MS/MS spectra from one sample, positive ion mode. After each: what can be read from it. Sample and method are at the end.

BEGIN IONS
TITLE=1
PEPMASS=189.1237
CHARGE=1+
84.0448 15 C4H6NO+ (C4H11NO2 lost)
84.0813 21 C5H10N+ (C3H7NO3 lost)
85.0847 14
90.0552 14 C3H8NO2+ (C5H9NO lost)
100.0758 28 C5H10NO+ (C3H7NO2 lost)
114.0923 16 C6H12NO+ (C2H5NO2 lost)
126.0915 29 C7H12NO+ (CH5NO2 lost)
127.0954 13
129.0743 42
130.0499 41 C5H8NO3+ (C3H9N lost)
143.0902 33
145.1054 43
172.0969 100 C8H14NO3+ (NH3 lost)
189.1221 47 precursor
END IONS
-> Likely formula C8H16N2O3 ([M+H]+, ion C8H17N2O3+). Likely class: Carboxylic acids and derivatives. Elutes at 0.6 min.

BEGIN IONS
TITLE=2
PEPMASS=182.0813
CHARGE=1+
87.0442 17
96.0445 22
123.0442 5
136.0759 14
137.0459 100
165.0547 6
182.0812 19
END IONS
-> Composition C9H12NO3+; not identified further. Elutes at 0.6 min.

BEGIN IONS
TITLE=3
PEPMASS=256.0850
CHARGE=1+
95.0492 5 C6H7O+ (C2H11NO5S lost)
126.0221 100 C2H8NO3S+ (C6H10O3 lost)
196.0721 5
210.0887 4
220.0641 18 C8H14NO4S+ (2 H2O lost)
238.0744 18 C8H16NO5S+ (H2O lost)
256.0859 28 precursor
END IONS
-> Likely CC(C)(CO)C(O)C(=O)NCCS(=O)(=O)O (C8H17NO6S, [M+H]+). Likely class: Fatty Acyls. Elutes at 0.6 min.
Chance of each structure for C8H17NO6S [M+H]+: CC(C)(CO)C(O)C(=O)NCCS(=O)(=O)O (0.74) | something else (0.26)

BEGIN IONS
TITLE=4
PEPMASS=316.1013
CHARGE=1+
84.0444 4 C4H6NO+
84.0811 4 C5H10N+
116.0708 9 C5H10NO2+
122.0712 5
129.1026 4
179.0339 7 C9H7O4+ (C2H12NNaO4 lost)
208.0583 5 C8H11NNaO4+ (C3H8O4 lost)
217.1186 35
226.0685 29 C8H13NNaO5+ (C3H6O3 lost)
244.0791 16 C8H15NNaO6+ (C3H4O2 lost)
298.0912 6 C11H17NNaO7+ (H2O lost)
298.1255 3
299.1598 15
316.1010 100 precursor
END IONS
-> Likely formula C11H19NO8 ([M+Na]+, ion C11H19NNaO8+). Likely class: Organooxygen compounds. Elutes at 0.6 min.
Chance of each structure for C11H19NO8 [M+Na]+: N-Acetylmuramic Acid, CC(=O)NC1C(O)OC(CO)C(O)C1OC(C)C(=O)O (0.45) | something else (0.55)

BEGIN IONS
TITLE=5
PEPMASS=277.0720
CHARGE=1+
125.0210 6 C4H6NaO3+ (C5H12O3S lost)
185.0423 14 C6H10NaO5+ (C3H8OS lost)
235.0249 100 C6H12NaO6S+ (C3H6 lost)
277.0718 58 precursor
END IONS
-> Best ion formula, uncertain: C9H18NaO6S+. Likely class: Organooxygen compounds. Elutes at 0.6 min.

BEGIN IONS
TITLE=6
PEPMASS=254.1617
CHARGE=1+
137.0461 9 C5H5N4O+ (C6H15NO lost)
138.0501 12
167.1183 6 C9H15N2O+ (C2H5N3O lost)
194.1291 13 C10H16N3O+ (CH4N2O lost)
195.1130 90 C10H15N2O2+ (CH5N3 lost)
237.1351 5 C11H17N4O2+ (NH3 lost)
254.1615 100 precursor
END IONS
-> Tentatively Verpacamide A, NC(N)=NCCCC1NC(=O)C2CCCN2C1=O or a related isomer (C11H19N5O2, [M+H]+). Likely class: Carboxylic acids and derivatives. Elutes at 0.7 min.
Chance of each structure for C11H19N5O2 [M+H]+: Verpacamide A, NC(N)=NCCCC1NC(=O)C2CCCN2C1=O (0.59) | something else (0.41)

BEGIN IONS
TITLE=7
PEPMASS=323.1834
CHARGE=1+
84.0809 7 C5H10N+
101.1072 5 C5H13N2+
127.0867 100 C6H11N2O+ (C8H12N4O2 lost)
150.0554 5 C8H8NO2+ (C6H15N5O lost)
176.0709 9 C10H10NO2+ (C4H13N5O lost)
219.0769 12 C11H11N2O3+ (C3H12N4 lost)
238.1552 16 C12H20N3O2+ (C2H3N3O lost)
264.1346 67 C13H18N3O3+ (CH5N3 lost)
323.1876 5
END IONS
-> Best ion formula, uncertain: C14H23N6O3+. Elutes at 0.7 min.

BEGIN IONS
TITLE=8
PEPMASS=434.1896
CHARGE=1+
112.0394 3 C5H6NO2+
127.0867 9 C6H11N2O+
169.0973 23 C8H13N2O2+
201.0693 15
235.0571 3
240.1708 3 C12H22N3O2+ (C5H10N2O2S2 lost)
257.1976 4 C12H25N4O2+ (C5H7NO2S2 lost)
272.1428 3 C12H22N3O2S+ (C5H10N2O2S lost)
304.1147 3 C12H22N3O2S2+ (C5H10N2O2 lost)
306.1308 4 C12H24N3O2S2+ (C5H8N2O2 lost)
323.1574 11 C12H27N4O2S2+ (C5H5NO2 lost)
392.1794 4 C15H30N5O3S2+ (C2H2O lost)
416.1791 7 C17H30N5O3S2+ (H2O lost)
434.1895 100 precursor
END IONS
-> Likely formula C17H31N5O4S2 ([M+H]+, ion C17H32N5O4S2+). Likely class: Carboxylic acids and derivatives. Elutes at 0.7 min.

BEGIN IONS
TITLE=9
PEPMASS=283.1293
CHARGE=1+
84.0449 5 C4H6NO+ (C9H13NO4 lost)
101.0714 4 C4H9N2O+ (C9H10O4 lost)
123.0447 5 C7H7O2+ (C6H12N2O3 lost)
136.0759 46 C8H10NO+ (C5H9NO4 lost)
165.0548 45 C9H9O3+ (C4H10N2O2 lost)
182.0814 100 C9H12NO3+ (C4H7NO2 lost)
192.1028 5 C11H14NO2+ (C2H5NO3 lost)
237.1237 23 C12H17N2O3+ (CH2O2 lost)
265.1180 10 C13H17N2O4+ (H2O lost)
283.1302 34 precursor
END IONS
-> Tentatively Thr-Tyr, CC(O)C(N)C(=O)NC(Cc1ccc(O)cc1)C(=O)O or a related isomer (C13H18N2O5, [M+H]+). Likely class: Carboxylic acids and derivatives. Elutes at 0.8 min.
Chance of each structure for C13H18N2O5 [M+H]+: Thr-Tyr, CC(O)C(N)C(=O)NC(Cc1ccc(O)cc1)C(=O)O (0.67) | something else (0.33)

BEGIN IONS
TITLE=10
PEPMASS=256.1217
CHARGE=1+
77.0059 7 C2H5OS+ (C7H17NO4 lost)
85.0286 100 C4H5O2+ (C5H17NO3S lost)
89.0421 36 C4H9S+ (C5H13NO5 lost)
91.0391 71 C3H7O3+ (C6H15NO2S lost)
97.0285 66 C5H5O2+ (C4H17NO3S lost)
99.0442 14 C5H7O2+ (C4H15NO3S lost)
119.0527 10 C5H11OS+ (C4H11NO4 lost)
127.0391 60 C6H7O3+ (C3H15NO2S lost)
143.0163 9 C6H7O2S+ (C3H15NO3 lost)
145.0497 49 C6H9O4+ (C3H13NOS lost)
161.0270 16 C6H9O3S+ (C3H13NO2 lost)
163.0603 20 C6H11O5+ (C3H11NS lost)
203.0738 38 C9H15O3S+ (2 H2O + NH3 lost)
221.0845 60 C9H17O4S+ (H2O + NH3 lost)
END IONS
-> [M+NH4]+ of C9H18O5S; best candidate, uncertain: IPTG, CC(C)SC1OC(CO)C(O)C(O)C1O. Likely class: Organooxygen compounds. Elutes at 0.8 min.
Chance of each structure for C9H18O5S [M+NH4]+: IPTG, CC(C)SC1OC(CO)C(O)C(O)C1O (0.59) | 2-(hydroxymethyl)-6-propylsulfanyloxane-3,4,5-triol, CCCSC1OC(CO)C(O)C(O)C1O (0.11) | CC(C)SC1OC(C(O)CO)C(O)C1O (0.04) | CCCSC1OC(C(O)CO)C(O)C1O (0.03) | something else (0.23)

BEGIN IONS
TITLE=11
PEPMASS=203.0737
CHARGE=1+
81.0339 7 C5H5O+ (C4H10O2S lost)
85.0108 6 C4H5S+ (C5H10O3 lost)
85.0288 11 C4H5O2+ (C5H10OS lost)
86.0967 8
87.0265 6 C4H7S+ (C5H8O3 lost)
89.0421 26 C4H9S+ (C5H6O3 lost)
97.0286 100 C5H5O2+ (C4H10OS lost)
99.0442 6 C5H7O2+ (C4H8OS lost)
101.0057 17 C4H5OS+ (C5H10O2 lost)
115.0213 12 C5H7OS+ (C4H8O2 lost)
127.0392 29 C6H7O3+ (C3H8S lost)
143.0161 23 C6H7O2S+ (C3H8O lost)
161.0269 13 C6H9O3S+ (C3H6 lost)
203.0744 7 precursor
END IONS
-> Best ion formula, uncertain: C9H15O3S+. Elutes at 0.9 min.
Chance of each structure: IPTG, CC(C)SC1OC(CO)C(O)C(O)C1O as [M+H-2H2O]+ (0.13) | CC(C)SC1C2OCC(O2)C(O)C1O as [M+H-H2O]+ (0.07) | CC(C)SC1OC(C(O)CO)C(O)C1O as [M+H-2H2O]+ (0.06) | 6-(hydroxymethyl)-5-propan-2-ylsulfanyloxane-2,3,4-triol, CC(C)SC1C(CO)OC(O)C(O)C1O as [M+H-2H2O]+ (0.05) | something else (0.69)

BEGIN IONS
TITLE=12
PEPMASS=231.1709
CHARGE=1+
86.0966 100 C5H12N+ (C6H11NO3 lost)
132.1021 26 C6H14NO2+ (C5H9NO lost)
185.1650 13 C10H21N2O+ (CH2O2 lost)
231.1706 28 precursor
END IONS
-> Tentatively H-Ile-Val-OH, CCC(C)C(N)C(=O)NC(C(=O)O)C(C)C or a related isomer (C11H22N2O3, [M+H]+). Likely class: Carboxylic acids and derivatives. Elutes at 1.6 min.
Chance of each structure for C11H22N2O3 [M+H]+: H-Ile-Val-OH, CCC(C)C(N)C(=O)NC(C(=O)O)C(C)C (0.50) | Leucylvaline, CC(C)CC(N)C(=O)NC(C(=O)O)C(C)C (0.06) | something else (0.44)

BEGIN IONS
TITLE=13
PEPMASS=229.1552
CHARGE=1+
86.0966 53 C5H12N+ (C6H9NO3 lost)
116.0707 100 C5H10NO2+ (C6H11NO lost)
229.1550 17 precursor
END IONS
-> Tentatively H-Ile-Pro-OH, CCC(C)C(N)C(=O)N1CCCC1C(=O)O or a related isomer (C11H20N2O3, [M+H]+). Likely class: Carboxylic acids and derivatives. Elutes at 2.0 min.
Chance of each structure for C11H20N2O3 [M+H]+: H-Ile-Pro-OH, CCC(C)C(N)C(=O)N1CCCC1C(=O)O (0.39) | Leucylproline, CC(C)CC(N)C(=O)N1CCCC1C(=O)O (0.25) | something else (0.36)

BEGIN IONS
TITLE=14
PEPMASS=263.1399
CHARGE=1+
86.0966 4 C5H12N+ (C9H7NO3 lost)
104.0529 3
120.0813 4 C8H10N+ (C6H9NO3 lost)
144.0809 2 C10H10N+ (C4H9NO3 lost)
156.0807 2 C11H10N+ (C3H9NO3 lost)
160.0761 4 C10H10NO+ (C4H9NO2 lost)
166.0867 7 C9H12NO2+ (C5H7NO lost)
182.0600 3 C12H8NO+ (C2H11NO2 lost)
200.0708 3 C12H10NO2+ (C2H9NO lost)
202.0865 15 C12H12NO2+ (C2H7NO lost)
217.1342 4 C13H17N2O+ (CH2O2 lost)
228.0663 4
246.0761 10
263.1394 100 precursor
END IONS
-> Best ion formula, uncertain: C14H19N2O3+. A better scan would help confirm this. Elutes at 2.0 min.

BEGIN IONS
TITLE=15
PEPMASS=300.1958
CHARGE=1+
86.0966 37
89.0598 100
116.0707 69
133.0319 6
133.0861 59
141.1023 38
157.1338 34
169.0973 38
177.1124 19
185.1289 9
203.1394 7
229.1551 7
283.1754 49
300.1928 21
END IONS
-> By mass alone: 116.0707 C5H10NO2+, 89.0598 C4H9O2+, 86.0966 C5H12N+. Possible markers: 89.0598 (polyethylene glycol unit), 86.0966 (leucine or isoleucine immonium). Elutes at 2.0 min.

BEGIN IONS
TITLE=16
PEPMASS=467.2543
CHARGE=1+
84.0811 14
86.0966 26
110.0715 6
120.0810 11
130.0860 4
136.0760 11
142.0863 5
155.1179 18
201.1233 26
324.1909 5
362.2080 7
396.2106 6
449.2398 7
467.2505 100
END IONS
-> Candidate ion formulas, none certain: C27H35N2O5+ 0.71. If right, neutral C27H34N2O5, [M+H]+. Under C27H35N2O5+: fragment formulas: 201.1233 C9H17N2O3+, 155.1179 C8H15N2O+, 142.0863 C7H12NO2+, 136.0760 C8H10NO+, 130.0860 C6H12NO2+, 120.0810 C8H10N+, 86.0966 C5H12N+, 84.0811 C5H10N+. Elutes at 2.1 min.

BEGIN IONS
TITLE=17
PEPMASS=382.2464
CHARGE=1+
84.0810 15 C5H10N+
86.0966 50 C5H12N+
110.0714 100 C5H8N3+
120.0809 18 C8H10N+
166.0612 30 C7H8N3O2+
173.1287 60 C8H17N2O2+
178.1342 14 C10H16N3+
201.1235 18 C9H17N2O3+ (C9H15N3O lost)
223.1556 34 C11H19N4O+ (C7H13NO3 lost)
234.1241 27 C12H16N3O2+ (C6H16N2O2 lost)
251.1506 100 C12H19N4O2+ (C6H13NO2 lost)
269.1606 40 C12H21N4O3+ (C6H11NO lost)
283.1457 11
382.2440 14 precursor
END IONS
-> Tentatively CCC(C)C(NC(=O)C(Cc1cnc[nH]1)NC(=O)C(N)CC(C)C)C(=O)O or a related isomer (C18H31N5O4, [M+H]+). Likely class: Polypeptides. Elutes at 2.1 min.

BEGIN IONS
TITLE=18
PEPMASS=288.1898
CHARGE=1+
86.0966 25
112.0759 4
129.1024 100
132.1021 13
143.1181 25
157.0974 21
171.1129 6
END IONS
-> By mass alone: 132.1021 C6H14NO2+, 86.0966 C5H12N+. Possible markers: 86.0966 (leucine or isoleucine immonium). Elutes at 2.1 min.

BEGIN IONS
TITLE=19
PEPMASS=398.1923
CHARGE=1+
110.0714 5 C5H8N3+
316.1659 13 C17H22N3O3+ (CH6O4 lost)
317.1502 4 C17H21N2O4+ (CH7NO3 lost)
319.1666 3 C17H23N2O4+ (CH5NO3 lost)
334.1766 14 C17H24N3O4+ (CH2O2 + H2O lost)
352.1871 59 C17H26N3O5+ (CH2O2 lost)
380.1804 3
398.1920 100 precursor
END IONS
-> Best ion formula, uncertain: C18H28N3O7+. Elutes at 2.1 min.

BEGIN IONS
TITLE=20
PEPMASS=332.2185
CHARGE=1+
86.0967 30 C5H12N+
128.1071 53 C7H14NO+
132.1020 18 C6H14NO2+
138.0916 9 C8H12NO+ (C7H18N2O4 lost)
155.1179 9 C8H15N2O+ (C7H15NO4 lost)
173.1287 100 C8H17N2O2+ (C7H13NO3 lost)
183.1135 8 C9H15N2O2+ (C6H15NO3 lost)
187.1445 22 C9H19N2O2+ (C6H11NO3 lost)
197.1288 6 C10H17N2O2+ (C5H13NO3 lost)
201.1236 78 C9H17N2O3+ (C6H13NO2 lost)
215.1397 17 C10H19N2O3+ (C5H11NO2 lost)
233.1499 62 C10H21N2O4+ (C5H9NO lost)
243.1344 6 C11H19N2O4+ (C4H11NO lost)
314.2082 11 C15H28N3O4+ (H2O lost)
END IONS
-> Likely formula C15H29N3O5 ([M+H]+, ion C15H30N3O5+). Likely class: Polypeptides. Elutes at 2.1 min.
Chance of each structure for C15H29N3O5 [M+H]+: Val-Thr-Ile, CCC(C)C(NC(=O)C(NC(=O)C(N)C(C)C)C(C)O)C(=O)O (0.08) | Val-Thr-Leu, CC(C)CC(NC(=O)C(NC(=O)C(N)C(C)C)C(C)O)C(=O)O (0.06) | something else (0.86)

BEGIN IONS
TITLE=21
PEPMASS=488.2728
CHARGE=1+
84.0447 15 C4H6NO+
86.0966 100 C5H12N+
101.0710 17 C4H9N2O+
129.0660 10 C5H9N2O2+
183.1135 14 C9H15N2O2+
200.1393 16 C9H18N3O2+
201.1232 17 C9H17N2O3+
215.1391 13 C10H19N2O3+
228.1349 17 C10H18N3O3+
229.1185 18 C10H17N2O4+
243.1335 13 C11H19N2O4+
246.1446 11 C10H20N3O4+
285.1129 14
327.1234 20
END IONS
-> Likely formula C21H37N5O8 ([M+H]+, ion C21H38N5O8+). A better scan would help confirm this. Elutes at 2.1 min.

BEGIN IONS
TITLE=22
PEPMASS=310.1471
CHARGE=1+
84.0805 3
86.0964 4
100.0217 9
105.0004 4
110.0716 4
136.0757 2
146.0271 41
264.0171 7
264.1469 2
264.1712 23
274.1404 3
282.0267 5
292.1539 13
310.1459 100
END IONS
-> By mass alone: 136.0757 C8H10NO+, 110.0716 C5H8N3+, 86.0964 C5H12N+, 84.0805 C5H10N+. Elutes at 2.1 min.

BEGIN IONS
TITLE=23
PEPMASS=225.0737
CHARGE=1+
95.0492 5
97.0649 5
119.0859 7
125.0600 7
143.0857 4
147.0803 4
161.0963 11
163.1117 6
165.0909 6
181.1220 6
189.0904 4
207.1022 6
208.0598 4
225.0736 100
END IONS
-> Best ion formula, uncertain: C9H14NaO5+. The call may need more than this one scan. Elutes at 2.1 min.

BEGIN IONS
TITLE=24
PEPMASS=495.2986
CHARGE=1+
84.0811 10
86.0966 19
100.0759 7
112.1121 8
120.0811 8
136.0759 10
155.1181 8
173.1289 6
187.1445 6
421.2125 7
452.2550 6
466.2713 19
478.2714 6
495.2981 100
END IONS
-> Precursor loses NH3 to 478.2714. By mass alone: 173.1289 C8H17N2O2+, 155.1181 C8H15N2O+, 136.0759 C8H10NO+, 120.0811 C8H10N+, 112.1121 C7H14N+, 100.0759 C5H10NO+, 86.0966 C5H12N+, 84.0811 C5H10N+. Possible markers: 136.0759 (tyrosine immonium), 120.0811 (phenylalanine immonium), 86.0966 (leucine or isoleucine immonium). Candidate ion formulas, none certain: C28H39N4O4+ 0.25. Elutes at 2.1 min.

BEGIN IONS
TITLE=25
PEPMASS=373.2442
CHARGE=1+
83.0608 10 C4H7N2+
84.0446 10 C4H6NO+
84.0812 10 C5H10N+
86.0966 100 C5H12N+
131.1186 8 C6H15N2O+
132.1021 37 C6H14NO2+
171.1138 8 C8H15N2O2+
196.1447 27 C10H18N3O+ (C7H15NO4 lost)
197.1284 25 C10H17N2O2+ (C7H16N2O3 lost)
214.1558 15 C10H20N3O2+ (C7H13NO3 lost)
224.1400 11 C11H18N3O2+ (C6H15NO3 lost)
225.1235 12 C11H17N2O3+ (C6H16N2O2 lost)
242.1503 28 C11H20N3O3+ (C6H13NO2 lost)
355.2342 20 C17H31N4O4+ (H2O lost)
END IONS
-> Tentatively Gln-Leu-Ile, CCC(C)C(NC(=O)C(CC(C)C)NC(=O)C(N)CCC(N)=O)C(=O)O or a related isomer (C17H32N4O5, [M+H]+). Likely class: Carboxylic acids and derivatives. Elutes at 2.2 min.

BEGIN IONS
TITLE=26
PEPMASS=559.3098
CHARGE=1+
86.0966 100 C5H12N+
87.0554 9 C3H7N2O+
129.1024 8 C6H13N2O+
141.1022 9 C7H13N2O+
155.1178 14 C8H15N2O+
183.1127 12 C9H15N2O2+
200.1396 83 C9H18N3O2+
201.0874 14 C8H13N2O4+
215.1394 15 C10H19N2O3+
228.1344 47 C10H18N3O3+
229.1551 10 C11H21N2O3+
243.1339 30 C11H19N2O4+
332.1816 11 C14H26N3O6+
341.2199 24
END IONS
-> Likely formula C24H42N6O9 ([M+H]+, ion C24H43N6O9+). Elutes at 2.2 min.

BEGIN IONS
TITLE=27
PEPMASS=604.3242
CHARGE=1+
84.0810 12 C5H10N+
107.0493 11 C7H7O+
150.0916 48 C9H12NO+
162.0916 11 C10H12NO+
180.1022 32 C10H14NO2+
206.1179 100 C12H16NO2+
275.1761 16 C16H23N2O2+
384.2313 8
454.2730 8
520.2815 55 C30H38N3O5+ (CH8O4 lost)
532.2834 12
550.2914 41 C31H40N3O6+ (3 H2O lost)
586.3150 16 C31H44N3O8+ (H2O lost)
604.3253 30 precursor
END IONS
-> Best ion formula, uncertain: C31H46N3O9+. Elutes at 2.2 min.
Chance of each structure for C31H45N3O9 [M+H]+: O=C(CCc1ccc(O)cc1)NCCCN(CCCCNCC(=O)C(O)C(O)C(O)CO)C(=O)CCc1ccc(O)cc1 (in silico) (0.14) | something else (0.86)

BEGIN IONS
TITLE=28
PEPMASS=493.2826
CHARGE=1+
84.0810 4 C5H10N+
98.0965 8 C6H12N+
100.0759 4 C5H10NO+
112.1123 5 C7H14N+
119.0493 8 C8H7O+
120.0572 6 C8H8O+•
155.1181 16 C8H15N2O+
229.2027 9 C11H25N4O+
251.0706 13 C16H11O3+
265.0863 30 C17H13O3+
322.1444 5 C20H20NO3+ (C8H17N3O lost)
450.2403 5 C26H32N3O4+ (C2H5N lost)
464.2551 9 C27H34N3O4+ (CH3N lost)
493.2817 100 precursor
END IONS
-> Tentatively O=C1C2c3cc(ccc3OC2c2ccc(O)cc2)C2CC(O)=NCCCN1CCCCNCCCN2 or a related isomer (C28H36N4O4, [M+H]+). Likely class: 2-arylbenzofuran flavonoids. Elutes at 2.2 min.
Chance of each structure for C28H36N4O4 [M+H]+: O=C1C2c3cc(ccc3OC2c2ccc(O)cc2)C2CC(O)=NCCCN1CCCCNCCCN2 (0.35) | O=C1CC2NCCCNCCCCN(CCCN1)C(=O)C=Cc1ccc(O)c(c1)Oc1ccc2cc1 (0.12) | O=C1CC2NCCCNCCCCN(CCCN1)C(=O)C1c3c(cccc32)OC1c1ccc(O)cc1 (0.11) | O=C1CC2NCCCCNCCCN(CCCN1)C(=O)C1c3cc2ccc3OC1c1ccc(O)cc1 (0.06) | something else (0.36)

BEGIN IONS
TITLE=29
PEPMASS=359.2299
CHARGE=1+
86.0966 77 C5H12N+
132.1019 5 C6H14NO2+
141.1026 12 C7H13N2O+
155.1182 18 C8H15N2O+
166.0869 4 C9H12NO2+ (C7H19N3O3 lost)
183.1129 20 C9H15N2O2+ (C7H16N2O3 lost)
200.1395 100 C9H18N3O2+ (C7H13NO3 lost)
228.1348 25 C10H18N3O3+ (C6H13NO2 lost)
325.1764 5
END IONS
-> Tentatively Asn-Leu-Ile, CCC(C)C(NC(=O)C(CC(C)C)NC(=O)C(N)CC(N)=O)C(=O)O or a related isomer (C16H30N4O5, [M+H]+). Likely class: Polypeptides. Elutes at 2.2 min.

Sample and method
Sample origin: Mus musculus
Mass spectrometer: Q Exactive
Preparation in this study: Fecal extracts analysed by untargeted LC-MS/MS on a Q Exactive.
Run details: treatment: BSH active (BSH+); material: feces; medium: normal chow diet
Project: BSH diet mouse fecal QE
